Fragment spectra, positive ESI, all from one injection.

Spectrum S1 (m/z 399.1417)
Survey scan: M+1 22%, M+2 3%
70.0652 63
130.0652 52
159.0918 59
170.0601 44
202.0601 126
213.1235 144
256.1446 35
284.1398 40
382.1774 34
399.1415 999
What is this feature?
Small ions: 159.0918 C10H11N2+, 130.0652 C9H8N+, 70.0652 C4H8N+. Observed at 172 s. Collision energy 30.

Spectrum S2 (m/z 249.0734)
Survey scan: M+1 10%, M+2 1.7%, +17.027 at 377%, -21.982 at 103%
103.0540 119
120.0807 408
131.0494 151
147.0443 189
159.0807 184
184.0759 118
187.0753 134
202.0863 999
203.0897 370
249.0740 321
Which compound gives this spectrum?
Small ions: 103.0540 C8H7+. Observed at 172 s. Collision energy 30.

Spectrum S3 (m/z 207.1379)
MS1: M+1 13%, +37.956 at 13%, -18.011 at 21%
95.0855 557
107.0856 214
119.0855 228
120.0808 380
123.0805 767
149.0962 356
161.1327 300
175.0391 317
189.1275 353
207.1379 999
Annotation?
Mass differences fit H2O to 189.1275, CH2O2 to 161.1327. Small ions: 161.1327 C12H17+, 149.0962 C10H13O+, 123.0805 C8H11O+, 119.0855 C9H11+, 107.0856 C8H11+, 95.0855 C7H11+. Observed at 173 s. Collision energy 30.

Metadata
Organism or sample type: Medicago sativa (alfalfa silage)
Mass spectrometer: Thermo Orbitrap Exploris 120
Sample metadata: treatment: no inoculation (water spray control); material: alfalfa silage; method: positive mode; sample source: CK Silage; chromatography: Reversed phase; Phenomenex Kinetex HILIC (50 x 2.1 mm, 2.6 μm)
Project: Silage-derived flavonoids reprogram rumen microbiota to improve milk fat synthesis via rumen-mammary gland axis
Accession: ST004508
